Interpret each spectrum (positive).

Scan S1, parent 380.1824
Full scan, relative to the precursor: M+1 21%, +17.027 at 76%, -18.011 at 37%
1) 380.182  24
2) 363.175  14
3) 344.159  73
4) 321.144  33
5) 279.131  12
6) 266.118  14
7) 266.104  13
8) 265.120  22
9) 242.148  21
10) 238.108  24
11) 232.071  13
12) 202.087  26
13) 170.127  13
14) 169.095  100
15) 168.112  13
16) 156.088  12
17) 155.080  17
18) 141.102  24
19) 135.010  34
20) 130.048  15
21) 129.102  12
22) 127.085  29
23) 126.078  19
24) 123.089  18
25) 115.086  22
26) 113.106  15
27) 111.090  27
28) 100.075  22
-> Low-mass fragments fit 170.127 C8H16N3O+, 169.095 C8H13N2O2+, 168.112 C8H14N3O+, 155.080 C7H11N2O2+, 130.048 C5H8NO3+, 127.085 C6H11N2O+, 115.086 C5H11N2O+, 113.106 C6H13N2+, 111.090 C6H11N2+, 100.075 C5H10NO+. Formula: undetermined. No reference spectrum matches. Observed at 13.0 min. CE 28.

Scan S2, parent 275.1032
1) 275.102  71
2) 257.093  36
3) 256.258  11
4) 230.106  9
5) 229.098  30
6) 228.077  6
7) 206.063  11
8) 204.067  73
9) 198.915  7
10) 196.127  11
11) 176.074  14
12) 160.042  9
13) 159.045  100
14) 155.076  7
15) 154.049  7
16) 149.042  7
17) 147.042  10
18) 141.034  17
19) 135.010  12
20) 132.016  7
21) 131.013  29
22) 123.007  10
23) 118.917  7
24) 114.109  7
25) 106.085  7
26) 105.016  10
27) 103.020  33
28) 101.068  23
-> Precursor loses H2O to 257.093, CH2O2 to 229.098. Low-mass fragments fit 106.085 C4H12NO2+. Formula: undetermined. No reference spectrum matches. Observed at 13.0 min. CE 20.

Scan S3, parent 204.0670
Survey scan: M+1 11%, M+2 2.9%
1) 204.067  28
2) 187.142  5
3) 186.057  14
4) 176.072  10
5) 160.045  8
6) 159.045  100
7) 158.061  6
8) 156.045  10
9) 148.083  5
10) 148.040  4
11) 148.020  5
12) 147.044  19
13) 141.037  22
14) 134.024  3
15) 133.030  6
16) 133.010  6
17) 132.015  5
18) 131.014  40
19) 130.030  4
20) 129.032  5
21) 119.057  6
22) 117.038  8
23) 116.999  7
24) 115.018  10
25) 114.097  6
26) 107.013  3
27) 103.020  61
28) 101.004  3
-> Precursor loses H2O to 186.057, CH3NO to 159.045. Formula: undetermined. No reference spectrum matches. Observed at 13.0 min. CE 14.

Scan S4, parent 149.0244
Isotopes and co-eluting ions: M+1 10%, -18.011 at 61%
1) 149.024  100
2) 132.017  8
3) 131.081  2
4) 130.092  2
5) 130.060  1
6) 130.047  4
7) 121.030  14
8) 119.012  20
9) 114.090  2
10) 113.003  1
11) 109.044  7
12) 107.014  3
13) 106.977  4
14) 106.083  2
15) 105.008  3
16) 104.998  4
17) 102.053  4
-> Precursor loses CO to 121.030, C2H2O to 107.014, C3H6 to 106.977. Formula: undetermined. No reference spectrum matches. Observed at 13.1 min. CE 9.

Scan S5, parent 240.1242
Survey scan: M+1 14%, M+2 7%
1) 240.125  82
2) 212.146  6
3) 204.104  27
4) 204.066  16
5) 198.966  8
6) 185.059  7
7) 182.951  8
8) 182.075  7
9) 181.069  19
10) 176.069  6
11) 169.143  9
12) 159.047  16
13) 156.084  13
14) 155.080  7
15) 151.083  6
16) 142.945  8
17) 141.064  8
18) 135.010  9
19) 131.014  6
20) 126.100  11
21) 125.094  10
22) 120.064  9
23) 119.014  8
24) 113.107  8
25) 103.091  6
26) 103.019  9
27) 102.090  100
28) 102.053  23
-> Precursor loses 2 H2O to 204.104. Low-mass fragments fit 120.064 C4H10NO3+, 113.107 C6H13N2+. Formula: undetermined. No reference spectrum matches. Observed at 13.1 min. CE 17.

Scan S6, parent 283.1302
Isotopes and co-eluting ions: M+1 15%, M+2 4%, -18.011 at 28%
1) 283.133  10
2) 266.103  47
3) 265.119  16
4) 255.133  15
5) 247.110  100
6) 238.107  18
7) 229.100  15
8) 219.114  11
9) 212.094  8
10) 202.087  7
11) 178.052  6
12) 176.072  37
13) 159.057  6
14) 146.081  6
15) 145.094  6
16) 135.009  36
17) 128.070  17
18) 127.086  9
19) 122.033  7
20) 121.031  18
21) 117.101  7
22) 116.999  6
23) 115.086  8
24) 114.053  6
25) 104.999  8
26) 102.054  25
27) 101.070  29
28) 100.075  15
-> Ion C10H23N2O5S+, likely [M+H]+ of C10H22N2O5S; structure open. Observed at 13.1 min. CE 20.
Peaks:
- 100.075: C5H10NO+
- 101.070: C4H9N2O+
- 102.054: C4H8NO2+
- 104.999: C3H5O2S+
- 114.053: C5H8NO2+
- 115.086: C5H11N2O+
- 116.999: C4H5O2S+
- 117.101: C5H13N2O+
- 121.031: C4H9O2S+
- 127.086: C6H11N2O+
- 128.070: C6H10NO2+
- 135.009: C4H7O3S+
- 146.081: C6H12NO3+
- 176.072: C7H14NO2S+
- 178.052: C6H12NO3S+
- 202.087: C9H16NO2S+ (CH7NO3 lost)
- 212.094: C7H18NO4S+ (C3H5NO lost)
- 219.114: C9H19N2O2S+ (CH2O2 + H2O lost)
- 247.110: C10H19N2O3S+ (2 H2O lost)
- 265.119: C10H21N2O4S+ (H2O lost)
- 266.103: C10H20NO5S+ (NH3 lost)
- 283.133: C10H23N2O5S+ precursor

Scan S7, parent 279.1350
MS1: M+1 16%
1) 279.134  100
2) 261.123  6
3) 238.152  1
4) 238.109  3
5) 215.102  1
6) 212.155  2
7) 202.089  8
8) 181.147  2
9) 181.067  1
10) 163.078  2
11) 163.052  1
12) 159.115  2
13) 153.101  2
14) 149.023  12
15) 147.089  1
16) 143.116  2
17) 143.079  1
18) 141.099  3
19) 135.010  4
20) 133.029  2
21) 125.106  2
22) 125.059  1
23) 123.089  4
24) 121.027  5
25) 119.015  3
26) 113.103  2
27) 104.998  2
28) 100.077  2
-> Low-mass fragments fit 125.106 C7H13N2+, 125.059 C7H9O2+. Formula: undetermined. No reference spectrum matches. Observed at 13.1 min. CE 20.

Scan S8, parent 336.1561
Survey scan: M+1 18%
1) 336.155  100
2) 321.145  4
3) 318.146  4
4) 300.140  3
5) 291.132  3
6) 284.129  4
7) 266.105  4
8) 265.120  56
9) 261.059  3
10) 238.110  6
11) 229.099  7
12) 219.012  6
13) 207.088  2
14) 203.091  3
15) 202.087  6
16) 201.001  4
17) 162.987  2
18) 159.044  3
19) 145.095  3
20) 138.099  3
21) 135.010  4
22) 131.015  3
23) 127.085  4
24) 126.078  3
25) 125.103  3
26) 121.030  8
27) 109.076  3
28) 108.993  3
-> Low-mass fragments fit 127.085 C6H11N2O+. Candidate ion formulas, none certain: C13H26N3O5S+ 0.14. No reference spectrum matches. Observed at 13.1 min. CE 24.

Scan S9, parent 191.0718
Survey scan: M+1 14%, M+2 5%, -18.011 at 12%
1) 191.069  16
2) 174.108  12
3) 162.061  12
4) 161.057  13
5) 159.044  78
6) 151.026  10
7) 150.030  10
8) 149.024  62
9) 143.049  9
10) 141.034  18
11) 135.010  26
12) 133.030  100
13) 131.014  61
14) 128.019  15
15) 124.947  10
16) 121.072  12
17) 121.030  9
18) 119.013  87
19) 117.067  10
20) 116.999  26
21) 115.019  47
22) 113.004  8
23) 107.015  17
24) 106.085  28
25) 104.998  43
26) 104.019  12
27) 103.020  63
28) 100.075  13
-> Precursor loses C3H6 to 149.024, C4H8 to 135.010. Formula: undetermined. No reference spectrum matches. Observed at 13.1 min. CE 13.

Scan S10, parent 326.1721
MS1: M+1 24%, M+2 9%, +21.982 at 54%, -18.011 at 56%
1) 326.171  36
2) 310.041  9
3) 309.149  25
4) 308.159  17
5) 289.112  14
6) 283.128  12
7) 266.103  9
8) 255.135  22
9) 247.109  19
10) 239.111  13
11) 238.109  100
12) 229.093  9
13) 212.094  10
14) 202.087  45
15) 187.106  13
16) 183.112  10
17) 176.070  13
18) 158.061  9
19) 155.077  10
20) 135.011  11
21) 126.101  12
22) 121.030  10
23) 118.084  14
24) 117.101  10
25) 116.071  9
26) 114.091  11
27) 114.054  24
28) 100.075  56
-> Low-mass fragments fit 126.101 C6H12N3+, 117.101 C5H13N2O+, 114.054 C5H8NO2+, 100.075 C5H10NO+. Formula: undetermined. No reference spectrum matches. Observed at 13.1 min. CE 24.

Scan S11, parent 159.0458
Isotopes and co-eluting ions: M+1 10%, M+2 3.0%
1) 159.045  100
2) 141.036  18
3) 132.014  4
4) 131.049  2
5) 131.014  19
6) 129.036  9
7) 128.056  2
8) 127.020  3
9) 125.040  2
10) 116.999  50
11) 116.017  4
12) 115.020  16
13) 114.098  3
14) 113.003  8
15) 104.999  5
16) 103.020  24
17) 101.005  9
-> Precursor loses H2O to 141.036, C2H4 to 131.014, CH2O to 129.036, C3H6 to 116.999. Formula: undetermined. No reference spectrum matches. Observed at 13.2 min. CE 10.

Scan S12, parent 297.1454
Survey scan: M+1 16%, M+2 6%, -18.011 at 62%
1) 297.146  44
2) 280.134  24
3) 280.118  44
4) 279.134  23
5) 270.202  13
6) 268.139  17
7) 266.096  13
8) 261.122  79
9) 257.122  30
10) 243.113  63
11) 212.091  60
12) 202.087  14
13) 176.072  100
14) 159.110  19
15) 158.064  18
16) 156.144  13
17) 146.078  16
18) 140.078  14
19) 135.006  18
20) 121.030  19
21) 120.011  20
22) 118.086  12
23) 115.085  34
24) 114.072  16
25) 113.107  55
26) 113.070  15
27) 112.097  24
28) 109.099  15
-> Precursor loses NH3 to 280.118, H2O to 279.134, 3 H2O to 243.113. Low-mass fragments fit 118.086 C5H12NO2+, 115.085 C5H11N2O+, 113.070 C5H9N2O+. Formula: undetermined. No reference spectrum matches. Observed at 13.2 min. CE 21.

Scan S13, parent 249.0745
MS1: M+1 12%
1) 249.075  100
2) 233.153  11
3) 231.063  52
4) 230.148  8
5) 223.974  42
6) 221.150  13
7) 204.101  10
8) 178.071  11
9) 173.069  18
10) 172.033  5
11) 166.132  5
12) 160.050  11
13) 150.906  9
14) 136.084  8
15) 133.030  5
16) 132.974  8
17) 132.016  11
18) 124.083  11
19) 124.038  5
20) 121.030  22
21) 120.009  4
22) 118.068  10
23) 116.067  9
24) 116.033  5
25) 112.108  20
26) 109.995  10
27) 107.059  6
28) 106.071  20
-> Precursor loses H2O to 231.063. Low-mass fragments fit 124.038 C6H6NO2+, 116.033 C4H6NO3+. Formula: undetermined. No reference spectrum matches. Observed at 13.2 min. CE 17.

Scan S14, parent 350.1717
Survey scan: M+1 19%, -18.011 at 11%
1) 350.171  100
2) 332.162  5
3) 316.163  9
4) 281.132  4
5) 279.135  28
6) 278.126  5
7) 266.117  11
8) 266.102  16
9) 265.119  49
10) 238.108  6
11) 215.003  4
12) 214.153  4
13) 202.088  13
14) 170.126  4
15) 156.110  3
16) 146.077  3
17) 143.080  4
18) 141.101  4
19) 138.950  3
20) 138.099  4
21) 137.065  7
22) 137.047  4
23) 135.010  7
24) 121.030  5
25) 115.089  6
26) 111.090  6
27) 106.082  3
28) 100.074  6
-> Low-mass fragments fit 143.080 C6H11N2O2+, 141.101 C7H13N2O+, 111.090 C6H11N2+. Formula: undetermined. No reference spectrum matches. Observed at 13.2 min. CE 26.

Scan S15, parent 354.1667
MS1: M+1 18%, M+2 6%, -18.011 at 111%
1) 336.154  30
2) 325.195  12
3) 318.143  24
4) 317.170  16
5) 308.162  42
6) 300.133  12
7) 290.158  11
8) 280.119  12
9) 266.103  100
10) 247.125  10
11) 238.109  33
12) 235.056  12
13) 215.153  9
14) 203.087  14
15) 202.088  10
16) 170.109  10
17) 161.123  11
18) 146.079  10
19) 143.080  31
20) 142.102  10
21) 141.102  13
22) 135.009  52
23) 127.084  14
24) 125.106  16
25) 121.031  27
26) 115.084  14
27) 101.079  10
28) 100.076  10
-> Precursor loses CH2O2 to 308.162. Low-mass fragments fit 146.079 C6H12NO3+, 143.080 C6H11N2O2+, 125.106 C7H13N2+. Formula: undetermined. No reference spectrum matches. Observed at 13.2 min. CE 26.

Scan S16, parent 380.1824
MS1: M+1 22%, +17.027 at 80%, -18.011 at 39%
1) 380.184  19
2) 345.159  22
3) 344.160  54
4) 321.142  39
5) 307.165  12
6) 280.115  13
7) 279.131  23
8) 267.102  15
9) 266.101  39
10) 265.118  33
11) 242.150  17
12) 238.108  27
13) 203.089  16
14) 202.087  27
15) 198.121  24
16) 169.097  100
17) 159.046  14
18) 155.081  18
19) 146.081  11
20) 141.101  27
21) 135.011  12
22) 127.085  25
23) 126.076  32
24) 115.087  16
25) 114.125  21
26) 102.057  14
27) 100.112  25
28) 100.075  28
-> Low-mass fragments fit 141.101 C7H13N2O+, 100.075 C5H10NO+. Formula: undetermined. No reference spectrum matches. Observed at 13.2 min. CE 28.

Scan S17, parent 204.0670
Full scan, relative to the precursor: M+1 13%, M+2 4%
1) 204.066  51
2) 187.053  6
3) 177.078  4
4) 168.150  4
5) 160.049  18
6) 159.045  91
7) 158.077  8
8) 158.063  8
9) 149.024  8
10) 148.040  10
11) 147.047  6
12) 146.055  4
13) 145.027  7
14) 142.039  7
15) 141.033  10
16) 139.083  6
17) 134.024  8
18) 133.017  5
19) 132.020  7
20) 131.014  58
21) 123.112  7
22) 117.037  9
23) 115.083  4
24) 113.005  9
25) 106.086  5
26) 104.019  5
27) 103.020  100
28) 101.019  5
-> Precursor loses CH3NO to 159.045. Low-mass fragments fit 106.086 C4H12NO2+. Formula: undetermined. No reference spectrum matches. Observed at 13.2 min. CE 14.

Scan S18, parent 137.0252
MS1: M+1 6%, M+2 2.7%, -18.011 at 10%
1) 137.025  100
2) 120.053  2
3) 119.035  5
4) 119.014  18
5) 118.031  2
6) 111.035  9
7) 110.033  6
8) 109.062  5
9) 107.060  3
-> Tentative composition C4H9O3S+. A better scan would help confirm this. Observed at 13.2 min. CE 8.5.

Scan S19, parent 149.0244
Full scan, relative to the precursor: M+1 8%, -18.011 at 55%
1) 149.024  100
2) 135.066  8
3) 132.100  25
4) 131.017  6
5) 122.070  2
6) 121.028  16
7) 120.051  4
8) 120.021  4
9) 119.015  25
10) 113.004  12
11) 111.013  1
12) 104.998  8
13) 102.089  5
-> Precursor loses CH2O to 119.015, 2 H2O to 113.004. Formula: undetermined. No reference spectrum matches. Observed at 13.2 min. CE 9.

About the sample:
Source: Homo sapiens
Acquired on: Agilent 6550 QTOF
Material: follicular fluid
Method: HILIC positive mode
Run details: sample source: Follicular fluid; fertility status: Control
Dataset: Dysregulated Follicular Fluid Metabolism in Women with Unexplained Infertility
